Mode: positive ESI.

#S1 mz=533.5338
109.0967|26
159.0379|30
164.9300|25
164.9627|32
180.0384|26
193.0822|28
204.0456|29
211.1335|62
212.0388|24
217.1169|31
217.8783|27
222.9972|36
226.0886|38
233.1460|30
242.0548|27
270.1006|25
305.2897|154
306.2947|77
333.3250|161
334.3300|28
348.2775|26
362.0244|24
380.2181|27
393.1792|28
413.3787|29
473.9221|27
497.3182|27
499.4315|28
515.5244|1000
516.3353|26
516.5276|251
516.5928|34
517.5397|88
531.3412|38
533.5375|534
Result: Reads as inorganic or metal-containing ion. Eluted at 9.0 min.

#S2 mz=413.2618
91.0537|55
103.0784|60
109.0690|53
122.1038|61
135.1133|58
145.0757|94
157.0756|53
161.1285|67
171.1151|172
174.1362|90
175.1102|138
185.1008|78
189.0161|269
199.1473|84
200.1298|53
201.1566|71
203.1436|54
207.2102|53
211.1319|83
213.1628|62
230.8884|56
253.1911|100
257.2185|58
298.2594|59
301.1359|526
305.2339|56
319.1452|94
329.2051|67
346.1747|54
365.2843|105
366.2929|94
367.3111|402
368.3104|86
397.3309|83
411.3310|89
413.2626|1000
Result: The ion is C24H38NaO4+. A better scan would help confirm this. Eluted at 9.0 min.

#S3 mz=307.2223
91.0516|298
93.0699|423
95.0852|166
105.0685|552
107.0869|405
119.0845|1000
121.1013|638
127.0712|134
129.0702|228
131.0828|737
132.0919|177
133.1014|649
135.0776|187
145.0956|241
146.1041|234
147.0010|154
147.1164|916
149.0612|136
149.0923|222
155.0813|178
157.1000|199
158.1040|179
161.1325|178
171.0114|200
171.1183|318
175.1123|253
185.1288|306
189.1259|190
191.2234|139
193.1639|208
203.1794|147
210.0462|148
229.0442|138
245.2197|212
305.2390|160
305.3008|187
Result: Tentative composition C19H31O3+. Eluted at 6.9 min.
Structure candidates for C19H30O3 [M+H]+, most likely first: 28% Oxandrolone, CC12COC(=O)CC1CCC1C2CCC2(C)C1CCC2(C)O; 72% none of these
Fragment ions: m/z 93.0699 C7H9+; m/z 95.0852 C7H11+; m/z 105.0685 C8H9+; m/z 107.0869 C8H11+; m/z 119.0845 C9H11+ (C10H20O3 lost); m/z 121.1013 C9H13+ (C10H18O3 lost); m/z 129.0702 C10H9+ (C9H22O3 lost); m/z 133.1014 C10H13+ (C9H18O3 lost); m/z 147.1164 C11H15+ (C8H16O3 lost); m/z 157.1000 C12H13+ (C7H18O3 lost); m/z 161.1325 C12H17+ (C7H14O3 lost); m/z 175.1123 C12H15O+ (C7H16O2 lost); m/z 189.1259 C13H17O+ (C6H14O2 lost); m/z 203.1794 C15H23+ (C4H8O3 lost)

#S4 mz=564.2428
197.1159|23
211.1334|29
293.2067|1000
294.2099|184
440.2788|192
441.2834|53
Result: Ranked ion formulas (unconfirmed): C25H42NO11S+ (score 0.24, explains 100%). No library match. Eluted at 6.5 min.

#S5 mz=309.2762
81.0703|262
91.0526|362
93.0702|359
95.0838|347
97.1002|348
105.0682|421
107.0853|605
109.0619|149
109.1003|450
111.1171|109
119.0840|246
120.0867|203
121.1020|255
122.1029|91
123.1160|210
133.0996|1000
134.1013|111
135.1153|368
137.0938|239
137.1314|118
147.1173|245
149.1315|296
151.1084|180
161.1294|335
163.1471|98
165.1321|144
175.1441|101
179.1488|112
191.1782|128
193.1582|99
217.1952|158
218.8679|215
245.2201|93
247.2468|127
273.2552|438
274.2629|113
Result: Tentatively the lipid FA 18:2 ethyl ester (C20H36O2, [M+H]+). Eluted at 8.7 min.
Fragment ions: m/z 81.0703 C6H9+; m/z 91.0526 C7H7+; m/z 93.0702 C7H9+; m/z 95.0838 C7H11+; m/z 97.1002 C7H13+; m/z 105.0682 C8H9+; m/z 107.0853 C8H11+; m/z 109.1003 C8H13+; m/z 111.1171 C8H15+ (C12H22O2 lost); m/z 119.0840 C9H11+ (C11H26O2 lost); m/z 121.1020 C9H13+ (C11H24O2 lost); m/z 123.1160 C9H15+ (C11H22O2 lost); m/z 133.0996 C10H13+ (C10H24O2 lost); m/z 135.1153 C10H15+ (C10H22O2 lost); m/z 137.0938 C9H13O+ (C11H24O lost); m/z 137.1314 C10H17+ (C10H20O2 lost); m/z 147.1173 C11H15+ (C9H22O2 lost); m/z 149.1315 C11H17+ (C9H20O2 lost); m/z 163.1471 C12H19+ (C8H18O2 lost); m/z 191.1782 C14H23+ (C6H14O2 lost); m/z 193.1582 C13H21O+ (C7H16O lost); m/z 273.2552 C20H33+ (2 H2O lost)

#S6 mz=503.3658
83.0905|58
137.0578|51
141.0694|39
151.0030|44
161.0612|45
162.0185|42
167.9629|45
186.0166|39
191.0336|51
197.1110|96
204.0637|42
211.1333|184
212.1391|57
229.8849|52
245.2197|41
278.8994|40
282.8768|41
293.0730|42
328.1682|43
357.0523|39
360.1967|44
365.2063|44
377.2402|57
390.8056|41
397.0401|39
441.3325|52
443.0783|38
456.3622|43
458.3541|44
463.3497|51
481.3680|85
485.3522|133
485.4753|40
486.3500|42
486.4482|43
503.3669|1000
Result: Neutral losses: H2O to 485.3522. Ranked ion formulas (unconfirmed): C26H51N2O7+ (score 0.57, explains 68%). The first would be C26H50N2O7 as [M+H]+. Under C26H51N2O7+: assigned ions: 485.3522 C26H49N2O6+, 441.3325 C24H45N2O5+, 360.1967 C17H30NO7+, 245.2197 C13H29N2O2+, 211.1333 C12H19O3+, 204.0637 C11H10NO3+, 197.1110 C6H17N2O5+, 191.0336 C10H7O4+, 141.0694 C11H9+, 137.0578 C8H9O2+. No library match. Eluted at 8.5 min.

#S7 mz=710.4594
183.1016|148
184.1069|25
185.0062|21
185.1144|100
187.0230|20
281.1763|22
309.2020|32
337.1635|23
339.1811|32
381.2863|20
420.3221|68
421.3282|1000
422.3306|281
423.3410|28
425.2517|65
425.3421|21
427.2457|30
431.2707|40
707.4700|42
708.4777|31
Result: Ranked ion formulas (unconfirmed): C35H69NO11P+ (score 0.14, explains 92%). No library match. Eluted at 8.4 min.

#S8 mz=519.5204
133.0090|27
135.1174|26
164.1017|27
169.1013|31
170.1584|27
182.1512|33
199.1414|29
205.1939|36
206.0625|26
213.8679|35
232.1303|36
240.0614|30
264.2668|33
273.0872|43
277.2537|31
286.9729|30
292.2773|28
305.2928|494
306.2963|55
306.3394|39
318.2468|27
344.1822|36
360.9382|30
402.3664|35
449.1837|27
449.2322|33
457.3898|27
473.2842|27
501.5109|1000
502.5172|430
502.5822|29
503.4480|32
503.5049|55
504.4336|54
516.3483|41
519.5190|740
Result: Neutral losses: H2O to 501.5109. Ranked ion formulas (unconfirmed): C34H67N2O+ (score 0.81, explains 62%). The first would be C34H66N2O as [M+H]+. Under C34H67N2O+: fragment formulas: 501.5109 C34H65N2+, 305.2928 C20H37N2+. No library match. Eluted at 8.9 min.

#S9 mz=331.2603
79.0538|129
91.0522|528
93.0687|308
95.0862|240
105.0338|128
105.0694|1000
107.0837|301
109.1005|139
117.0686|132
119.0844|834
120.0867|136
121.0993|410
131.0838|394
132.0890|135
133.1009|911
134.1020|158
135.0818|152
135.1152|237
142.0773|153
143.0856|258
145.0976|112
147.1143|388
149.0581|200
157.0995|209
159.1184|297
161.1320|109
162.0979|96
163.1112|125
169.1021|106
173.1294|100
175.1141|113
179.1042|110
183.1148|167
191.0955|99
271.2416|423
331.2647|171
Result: C22H35O2+; most likely C22H34O2 as [M+H]+. No structure assigned. Likely class: Fatty Acyls. Eluted at 7.5 min.
Fragment ions: m/z 79.0538 C6H7+; m/z 91.0522 C7H7+; m/z 93.0687 C7H9+; m/z 95.0862 C7H11+; m/z 105.0338 C7H5O+; m/z 105.0694 C8H9+; m/z 107.0837 C8H11+; m/z 109.1005 C8H13+; m/z 117.0686 C9H9+; m/z 119.0844 C9H11+; m/z 121.0993 C9H13+; m/z 131.0838 C10H11+; m/z 133.1009 C10H13+ (C12H22O2 lost); m/z 135.1152 C10H15+ (C12H20O2 lost); m/z 143.0856 C11H11+ (C11H24O2 lost); m/z 147.1143 C11H15+ (C11H20O2 lost); m/z 149.0581 C9H9O2+ (C13H26 lost); m/z 157.0995 C12H13+ (C10H22O2 lost); m/z 161.1320 C12H17+ (C10H18O2 lost); m/z 163.1112 C11H15O+ (C11H20O lost); m/z 169.1021 C13H13+ (C9H22O2 lost); m/z 179.1042 C11H15O2+ (C11H20 lost); m/z 271.2416 C20H31+ (C2H4O2 lost); m/z 331.2647 C22H35O2+ precursor

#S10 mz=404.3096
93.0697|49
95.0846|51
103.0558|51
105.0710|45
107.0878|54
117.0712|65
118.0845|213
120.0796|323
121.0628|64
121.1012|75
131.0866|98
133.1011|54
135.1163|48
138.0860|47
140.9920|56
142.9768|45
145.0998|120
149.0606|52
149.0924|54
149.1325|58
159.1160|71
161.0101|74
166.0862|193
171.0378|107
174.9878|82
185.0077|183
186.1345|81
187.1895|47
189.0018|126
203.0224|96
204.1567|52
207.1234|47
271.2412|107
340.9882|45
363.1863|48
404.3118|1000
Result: [M+H]+ of C25H41NO3; a weak lead is Phe-C16:0, CCCCCCCCCCCCCCCC(=O)NC(Cc1ccccc1)C(=O)O or something close to it. A better scan would help confirm this. Eluted at 8.1 min.
Structure candidates for C25H41NO3 [M+H]+, most likely first: 52% Phe-C16:0, CCCCCCCCCCCCCCCC(=O)NC(Cc1ccccc1)C(=O)O; 48% none of these
Fragment ions: m/z 93.0697 C7H9+; m/z 95.0846 C7H11+; m/z 105.0710 C8H9+; m/z 117.0712 C9H9+; m/z 118.0845 C5H12NO2+; m/z 120.0796 C8H10N+; m/z 121.0628 C8H9O+; m/z 121.1012 C9H13+; m/z 131.0866 C10H11+; m/z 133.1011 C10H13+; m/z 135.1163 C10H15+; m/z 145.0998 C11H13+; m/z 149.0606 C9H9O2+; m/z 149.1325 C11H17+; m/z 159.1160 C12H15+; m/z 166.0862 C9H12NO2+; m/z 204.1567 C10H22NO3+; m/z 271.2412 C20H31+ (C5H11NO3 lost); m/z 404.3118 C25H42NO3+ precursor

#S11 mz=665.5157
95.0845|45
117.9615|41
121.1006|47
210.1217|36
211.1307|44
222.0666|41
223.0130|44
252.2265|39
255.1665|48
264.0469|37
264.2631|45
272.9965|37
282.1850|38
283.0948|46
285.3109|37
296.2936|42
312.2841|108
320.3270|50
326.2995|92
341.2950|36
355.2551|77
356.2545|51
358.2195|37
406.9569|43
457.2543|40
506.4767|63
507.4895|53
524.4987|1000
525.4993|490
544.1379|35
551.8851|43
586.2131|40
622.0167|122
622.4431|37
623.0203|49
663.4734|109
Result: C35H74N2O7P+; most likely C35H73N2O7P as [M+H]+. No structure assigned. Likely class: Organic phosphoric acids and derivatives. A better scan would help confirm this. Eluted at 8.9 min.
Fragment ions: m/z 95.0845 C7H11+; m/z 121.1006 C9H13+; m/z 211.1307 C12H19O3+; m/z 255.1665 C13H23N2O3+; m/z 296.2936 C19H38NO+; m/z 320.3270 C22H42N+; m/z 507.4895 C32H63N2O2+ (C3H11O5P lost); m/z 524.4987 C33H66NO3+ (C2H8NO4P lost)

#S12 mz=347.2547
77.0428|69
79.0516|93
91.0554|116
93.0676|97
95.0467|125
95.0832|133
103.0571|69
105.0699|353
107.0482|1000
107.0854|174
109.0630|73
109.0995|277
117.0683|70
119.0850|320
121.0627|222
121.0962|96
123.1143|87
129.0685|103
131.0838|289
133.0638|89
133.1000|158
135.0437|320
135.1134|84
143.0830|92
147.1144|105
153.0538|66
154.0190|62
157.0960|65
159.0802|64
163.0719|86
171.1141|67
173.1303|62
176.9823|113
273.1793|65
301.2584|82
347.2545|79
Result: Ranked ion formulas (unconfirmed): C22H35O3+ (score 0.68, explains 85%). Under C22H35O3+: peaks explained: 173.1303 C13H17+, 171.1141 C13H15+, 159.0802 C11H11O+, 153.0538 C8H9O3+, 147.1144 C11H15+, 143.0830 C11H11+, 135.0437 C8H7O2+, 133.1000 C10H13+, 133.0638 C9H9O+, 131.0838 C10H11+, 129.0685 C10H9+, 123.1143 C9H15+, 121.0627 C8H9O+, 119.0850 C9H11+, 117.0683 C9H9+, 109.0995 C8H13+, 109.0630 C7H9O+, 107.0854 C8H11+, 107.0482 C7H7O+, 105.0699 C8H9+, 95.0832 C7H11+, 93.0676 C7H9+, 91.0554 C7H7+. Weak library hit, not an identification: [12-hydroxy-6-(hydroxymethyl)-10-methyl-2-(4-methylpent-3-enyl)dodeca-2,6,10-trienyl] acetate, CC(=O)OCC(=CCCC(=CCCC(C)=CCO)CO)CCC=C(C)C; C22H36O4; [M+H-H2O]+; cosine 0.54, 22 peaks. Eluted at 7.6 min.

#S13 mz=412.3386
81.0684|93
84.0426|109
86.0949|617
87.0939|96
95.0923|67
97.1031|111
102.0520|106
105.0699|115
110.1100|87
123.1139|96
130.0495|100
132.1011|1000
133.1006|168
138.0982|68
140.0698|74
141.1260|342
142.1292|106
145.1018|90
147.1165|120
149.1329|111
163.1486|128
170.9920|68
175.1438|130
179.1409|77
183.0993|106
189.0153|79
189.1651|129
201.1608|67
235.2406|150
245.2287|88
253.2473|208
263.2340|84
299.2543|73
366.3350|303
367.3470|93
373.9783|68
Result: Tentative composition C24H46NO4+. Eluted at 7.3 min.
Fragment ions: m/z 81.0684 C6H9+; m/z 84.0426 C4H6NO+; m/z 86.0949 C5H12N+; m/z 105.0699 C8H9+; m/z 130.0495 C5H8NO3+; m/z 132.1011 C6H14NO2+; m/z 133.1006 C10H13+; m/z 140.0698 C7H10NO2+; m/z 141.1260 C9H17O+; m/z 145.1018 C11H13+; m/z 147.1165 C11H15+; m/z 149.1329 C11H17+; m/z 163.1486 C12H19+; m/z 179.1409 C12H19O+; m/z 183.0993 C10H15O3+; m/z 201.1608 C15H21+; m/z 235.2406 C17H31+ (C7H15NO4 lost); m/z 263.2340 C18H31O+ (C6H15NO3 lost); m/z 299.2543 C18H35O3+ (C6H11NO lost); m/z 366.3350 C23H44NO2+ (CH2O2 lost)

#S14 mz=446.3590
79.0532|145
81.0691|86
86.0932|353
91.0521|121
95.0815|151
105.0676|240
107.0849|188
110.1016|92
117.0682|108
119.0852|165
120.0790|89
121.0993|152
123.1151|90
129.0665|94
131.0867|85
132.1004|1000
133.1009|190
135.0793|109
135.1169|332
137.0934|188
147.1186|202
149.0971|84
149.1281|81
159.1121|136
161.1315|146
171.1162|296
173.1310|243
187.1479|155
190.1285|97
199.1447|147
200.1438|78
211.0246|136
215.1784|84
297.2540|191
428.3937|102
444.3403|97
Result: C28H48NO3+; most likely C28H47NO3 as [M+H]+. No structure assigned. Eluted at 8.5 min.
Fragment ions: m/z 79.0532 C6H7+; m/z 81.0691 C6H9+; m/z 91.0521 C7H7+; m/z 105.0676 C8H9+; m/z 107.0849 C8H11+; m/z 117.0682 C9H9+; m/z 119.0852 C9H11+; m/z 120.0790 C8H10N+; m/z 121.0993 C9H13+; m/z 123.1151 C9H15+; m/z 131.0867 C10H11+; m/z 132.1004 C6H14NO2+; m/z 135.0793 C9H11O+; m/z 135.1169 C10H15+; m/z 149.0971 C10H13O+; m/z 161.1315 C12H17+; m/z 171.1162 C13H15+; m/z 173.1310 C13H17+; m/z 187.1479 C14H19+; m/z 200.1438 C14H18N+; m/z 215.1784 C16H23+; m/z 297.2540 C22H33+ (C6H15NO3 lost)

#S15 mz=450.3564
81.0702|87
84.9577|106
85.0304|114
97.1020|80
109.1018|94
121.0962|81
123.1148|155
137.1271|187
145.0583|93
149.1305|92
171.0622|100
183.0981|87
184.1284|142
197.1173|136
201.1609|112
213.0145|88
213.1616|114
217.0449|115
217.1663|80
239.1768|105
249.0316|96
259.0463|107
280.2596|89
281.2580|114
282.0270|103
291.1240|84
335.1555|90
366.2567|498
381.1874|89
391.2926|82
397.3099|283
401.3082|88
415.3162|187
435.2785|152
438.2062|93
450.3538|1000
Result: Tentative composition C27H48NO4+. Eluted at 6.5 min.

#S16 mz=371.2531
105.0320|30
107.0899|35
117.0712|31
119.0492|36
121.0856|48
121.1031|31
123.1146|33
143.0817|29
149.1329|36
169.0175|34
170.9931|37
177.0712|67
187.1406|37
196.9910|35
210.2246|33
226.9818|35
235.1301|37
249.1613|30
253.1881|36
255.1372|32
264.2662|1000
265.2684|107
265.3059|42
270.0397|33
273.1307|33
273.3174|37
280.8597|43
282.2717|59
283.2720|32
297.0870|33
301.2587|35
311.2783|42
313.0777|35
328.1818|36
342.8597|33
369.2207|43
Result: Ranked ion formulas (unconfirmed): C19H35N2O5+ (score 0.09, explains 40%). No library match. Eluted at 7.5 min.

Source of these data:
Species: Mus musculus
MS platform: impact
Health: healthy
Method: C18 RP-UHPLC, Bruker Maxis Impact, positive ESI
Extract: methanol-water (1:1)
Material: caecum tissue
Data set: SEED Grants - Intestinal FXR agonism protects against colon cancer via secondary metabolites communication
